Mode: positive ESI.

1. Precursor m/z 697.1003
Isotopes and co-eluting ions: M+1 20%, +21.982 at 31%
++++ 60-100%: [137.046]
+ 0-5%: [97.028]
The ion is C20H27N8O16P2+. A better scan would help confirm this. (p = 0.97). RT 707 s. CE 50.
Possible structures for C10H13N4O8P [2M+H]+ (probability): Inosine-5'-monophosphate, O=c1nc[nH]c2c1ncn2C1OC(COP(=O)(O)O)C(O)C1O (30%); something else (70%)
Peaks: 97.028 C5H5O2+; 137.046 C5H5N4O+

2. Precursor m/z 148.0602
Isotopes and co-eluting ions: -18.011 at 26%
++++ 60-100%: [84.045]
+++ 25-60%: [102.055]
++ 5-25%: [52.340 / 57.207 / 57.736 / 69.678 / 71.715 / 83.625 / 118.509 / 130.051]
Best structure, with high confidence: glutamic acid, NC(CCC(=O)O)C(=O)O (C5H9NO4, [M+H]+). (p = 0.94). RT 707 s. CE 50.
Possible structures for C5H9NO4 [M+H]+ (probability): glutamic acid, NC(CCC(=O)O)C(=O)O (94%); something else (6%)
Peaks: 84.045 C4H6NO+ (CH2O2 + H2O lost); 102.055 C4H8NO2+ (CH2O2 lost)

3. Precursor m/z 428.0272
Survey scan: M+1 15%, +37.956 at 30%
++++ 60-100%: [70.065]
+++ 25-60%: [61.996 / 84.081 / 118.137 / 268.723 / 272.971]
Reads as inorganic or metal-containing ion. A better scan would help confirm this. (p = 0.78). RT 708 s. CE 50.

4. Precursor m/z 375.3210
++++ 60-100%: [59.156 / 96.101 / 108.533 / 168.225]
Tentative composition C20H43N2O4+. A better scan would help confirm this. Much of the strong signal is not assigned to this ion. RT 708 s. CE 50.

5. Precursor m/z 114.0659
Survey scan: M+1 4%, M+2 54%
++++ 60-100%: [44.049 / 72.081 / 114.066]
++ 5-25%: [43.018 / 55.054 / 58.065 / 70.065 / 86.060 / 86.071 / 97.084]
Likely Creatinine, CN1CC(=O)NC1=N (C4H7N3O, [M+H]+). (p = 0.86). RT 708 s. CE 50.
Possible structures for C4H7N3O [M+H]+ (probability): Creatinine, CN1CC(=O)NC1=N (86%); something else (14%)
Peaks: 43.018 C2H3O+ (C2H5N3 lost); 44.049 C2H6N+ (C2H2N2O lost); 58.065 C3H8N+ (CN2O lost); 86.071 C3H8N3+ (CO lost); 114.066 precursor

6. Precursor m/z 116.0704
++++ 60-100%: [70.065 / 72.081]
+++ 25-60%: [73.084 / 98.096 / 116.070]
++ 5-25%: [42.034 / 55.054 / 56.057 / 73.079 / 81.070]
C5H10NO2+; most likely C5H9NO2 as [M+H]+. No structure assigned. (p = 0.79). RT 708 s. CE 50.
Peaks: 42.034 C2H4N+ (C3H6O2 lost); 55.054 C4H7+ (CH3NO2 lost); 70.065 C4H8N+ (CH2O2 lost); 72.081 C4H10N+ (CO2 lost); 116.070 precursor

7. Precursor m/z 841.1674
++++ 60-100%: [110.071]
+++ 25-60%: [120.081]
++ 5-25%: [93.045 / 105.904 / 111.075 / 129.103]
Fragments with one fitting formula: 120.081 C8H10N+, 110.071 C5H8N3+, 93.045 C5H5N2+. Often a marker: 120.081 (phenylalanine immonium), 110.071 (histidine immonium); isomers are possible. No formula scored well. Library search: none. The spectrum may be mixed. RT 709 s. CE 50.

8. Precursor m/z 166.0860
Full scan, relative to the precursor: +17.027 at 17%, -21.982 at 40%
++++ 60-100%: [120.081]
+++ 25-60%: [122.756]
C9H12NO2+; most likely C9H11NO2 as [M+H]+. No structure assigned. A better scan would help confirm this. (p = 0.78). RT 709 s. CE 50.
Possible structures for C9H11NO2 [M+H]+ (probability): Phenylalanine, NC(Cc1ccccc1)C(=O)O (13%); something else (87%)
Peaks: 120.081 C8H10N+ (CH2O2 lost)

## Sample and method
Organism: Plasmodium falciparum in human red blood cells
MS platform: Thermo Orbitrap Exploris 240
Material: red blood cells
Treatment: vehicle (DMSO)
Time: 8 h
Strain: PfD7-GFP
Health: infected
Sample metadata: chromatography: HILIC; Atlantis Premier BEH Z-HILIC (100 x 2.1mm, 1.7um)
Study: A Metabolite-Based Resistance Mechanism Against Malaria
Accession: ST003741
